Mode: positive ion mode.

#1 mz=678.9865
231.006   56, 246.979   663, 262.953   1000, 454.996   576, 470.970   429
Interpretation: Likely inorganic or metal-containing ion. RT 0.5 min.

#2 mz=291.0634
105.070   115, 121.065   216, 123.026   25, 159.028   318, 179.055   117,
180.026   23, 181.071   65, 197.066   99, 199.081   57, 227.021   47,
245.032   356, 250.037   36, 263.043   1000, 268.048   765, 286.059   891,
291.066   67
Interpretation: Fragments with one fitting formula: 121.065 C8H9O+, 105.070 C8H9+. RT 0.5 min.

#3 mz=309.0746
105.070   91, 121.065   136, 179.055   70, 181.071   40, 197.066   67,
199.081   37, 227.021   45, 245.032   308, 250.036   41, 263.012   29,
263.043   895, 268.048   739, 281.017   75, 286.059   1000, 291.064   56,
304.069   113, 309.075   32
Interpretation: Fragments with one fitting formula: 121.065 C8H9O+, 105.070 C8H9+. RT 0.5 min.

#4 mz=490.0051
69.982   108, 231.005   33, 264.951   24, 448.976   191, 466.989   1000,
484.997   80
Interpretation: Likely inorganic or metal-containing ion. RT 0.6 min.

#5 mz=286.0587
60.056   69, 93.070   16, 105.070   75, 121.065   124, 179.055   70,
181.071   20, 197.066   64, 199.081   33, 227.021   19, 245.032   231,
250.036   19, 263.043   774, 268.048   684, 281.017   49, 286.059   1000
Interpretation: Losses from the precursor: H2O to 268.048. Fragments with one fitting formula: 121.065 C8H9O+, 105.070 C8H9+. RT 0.6 min.

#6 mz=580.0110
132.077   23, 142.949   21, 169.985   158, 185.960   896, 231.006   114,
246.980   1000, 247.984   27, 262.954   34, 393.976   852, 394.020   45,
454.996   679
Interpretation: Likely inorganic or metal-containing ion. RT 0.6 min.

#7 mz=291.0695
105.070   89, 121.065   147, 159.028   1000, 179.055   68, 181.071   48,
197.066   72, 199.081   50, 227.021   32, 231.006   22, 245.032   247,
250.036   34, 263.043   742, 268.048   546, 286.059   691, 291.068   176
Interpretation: Best ion formula, uncertain: C10H12N4NaO5+. Much of the strong signal is not assigned to this ion. RT 0.6 min.

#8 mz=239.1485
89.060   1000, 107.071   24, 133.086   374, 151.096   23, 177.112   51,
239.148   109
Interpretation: Likely pentaethylene glycol, OCCOCCOCCOCCOCCO (C10H22O6, [M+H]+). RT 0.7 min.
Candidates for C10H22O6 [M+H]+, with the chance of each: 90% pentaethylene glycol, OCCOCCOCCOCCOCCO | 10% not listed
Peak formulas, by exact mass: 239.148 C10H23O6+ (precursor) | 89.060 C4H9O2+ from *CCOCCO

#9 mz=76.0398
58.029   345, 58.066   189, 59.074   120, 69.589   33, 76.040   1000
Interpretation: Best ion formula, uncertain: C2H6NO2+. RT 0.8 min.
Candidates for C2H5NO2 [M+H]+, with the chance of each: 18% Glycine, NCC(=O)O | 10% 2-hydroxyacetamide, NC(=O)CO | 5% 2-aminooxiran-2-ol, NC1(O)CO1 | 4% 3-aminooxiran-2-ol, NC1OC1O | 4% Acetohydroxamic acid, CC(=O)NO | 59% not listed
Peak formulas, by exact mass: 76.040 C2H6NO2+ (precursor) | 58.029 C2H4NO+ loss of H2O

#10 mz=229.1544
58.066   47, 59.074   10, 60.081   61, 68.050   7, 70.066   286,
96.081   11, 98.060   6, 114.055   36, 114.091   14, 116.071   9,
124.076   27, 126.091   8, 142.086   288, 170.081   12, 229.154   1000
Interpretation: Likely Tmap, CC(C(=O)N1CCCC1C(=O)[O-])[N+](C)(C)C (C11H21N2O3, [M]+). RT 0.8 min.
Candidates for C11H20N2O3 [M]+, with the chance of each: 70% Tmap, CC(C(=O)N1CCCC1C(=O)[O-])[N+](C)(C)C | 30% not listed
Peak formulas, by exact mass: 229.154 C11H21N2O3+ (precursor) | 170.081 C8H12NO3+ loss of C3H9N | 142.086 C7H12NO2+ loss of C4H9NO | 124.076 C7H10NO+ loss of C4H11NO2 | 114.091 C6H12NO+ loss of C5H9NO2 | 114.055 C5H8NO2+ loss of C6H13NO | 70.066 C4H8N+ pyrrolinium (proline/pyrrolidine immonium) | 60.081 C3H10N+ protonated trimethylamine | 58.066 C3H8N+ loss of C8H13NO3

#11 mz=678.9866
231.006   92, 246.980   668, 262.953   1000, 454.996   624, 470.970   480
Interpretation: Likely inorganic or metal-containing ion. RT 0.9 min.

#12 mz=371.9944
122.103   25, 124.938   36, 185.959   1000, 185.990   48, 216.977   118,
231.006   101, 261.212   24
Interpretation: Likely inorganic or metal-containing ion. RT 0.9 min.

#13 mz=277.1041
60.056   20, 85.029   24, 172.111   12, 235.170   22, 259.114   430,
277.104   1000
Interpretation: Best ion formula, uncertain: C10H22KO6+. Another ion of the same compound would help confirm this. RT 0.9 min.

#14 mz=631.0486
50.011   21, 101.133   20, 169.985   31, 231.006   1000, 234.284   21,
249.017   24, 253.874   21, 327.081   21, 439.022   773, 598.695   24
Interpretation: Formula candidates: C27H20O16P+ (score 0.12, explains 81%). RT 1.5 min.

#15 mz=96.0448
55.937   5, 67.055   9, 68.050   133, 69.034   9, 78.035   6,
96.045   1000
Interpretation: Likely formula C5H5NO ([M+H]+, ion C5H6NO+). RT 1.6 min.
Candidates for C5H5NO [M+H]+, with the chance of each: 12% 3-methylidene-1H-pyrrol-2-one, C=C1C=CNC1=O | 88% not listed
Peak formulas, by exact mass: 96.045 C5H6NO+ (precursor) | 78.035 C5H4N+ loss of H2O | 69.034 C4H5O+ loss of HCN | 68.050 C4H6N+ loss of CO

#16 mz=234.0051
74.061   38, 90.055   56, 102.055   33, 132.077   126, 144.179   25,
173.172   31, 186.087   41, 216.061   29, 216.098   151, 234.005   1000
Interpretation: Unassigned. RT 1.7 min.

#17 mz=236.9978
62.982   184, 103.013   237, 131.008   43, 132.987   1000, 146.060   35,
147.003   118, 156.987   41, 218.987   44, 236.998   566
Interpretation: Formula candidates: C7H10O5PS+ (score 0.36, explains 66%); C8H10ClO4S+ (score 0.09, explains 54%). RT 1.7 min.

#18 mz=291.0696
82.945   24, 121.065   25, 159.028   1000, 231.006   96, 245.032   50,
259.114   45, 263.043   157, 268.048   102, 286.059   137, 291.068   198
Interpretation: Best ion formula, uncertain: C10H12N4NaO5+. RT 1.7 min.
Peak formulas, by exact mass: 291.068 C10H12N4NaO5+ (precursor) | 159.028 C5H4N4NaO+ loss of C5H8O4

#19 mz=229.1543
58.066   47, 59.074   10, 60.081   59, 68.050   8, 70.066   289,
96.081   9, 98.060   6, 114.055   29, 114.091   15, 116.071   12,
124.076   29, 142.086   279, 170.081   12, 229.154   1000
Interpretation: Likely Tmap, CC(C(=O)N1CCCC1C(=O)[O-])[N+](C)(C)C (C11H21N2O3, [M]+). Likely class: Carboxylic acids and derivatives. RT 1.8 min.
Candidates for C11H20N2O3 [M]+, with the chance of each: 70% Tmap, CC(C(=O)N1CCCC1C(=O)[O-])[N+](C)(C)C | 30% not listed
Peak formulas, by exact mass: 229.154 C11H21N2O3+ (precursor) | 170.081 C8H12NO3+ loss of C3H9N | 142.086 C7H12NO2+ loss of C4H9NO | 124.076 C7H10NO+ loss of C4H11NO2 | 116.071 C5H10NO2+ loss of C6H11NO | 114.091 C6H12NO+ loss of C5H9NO2 | 114.055 C5H8NO2+ loss of C6H13NO | 70.066 C4H8N+ pyrrolinium (proline/pyrrolidine immonium) | 60.081 C3H10N+ protonated trimethylamine | 58.066 C3H8N+ loss of C8H13NO3

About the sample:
Instrument: q-exactive plus
Run type: pooled QC
Dataset: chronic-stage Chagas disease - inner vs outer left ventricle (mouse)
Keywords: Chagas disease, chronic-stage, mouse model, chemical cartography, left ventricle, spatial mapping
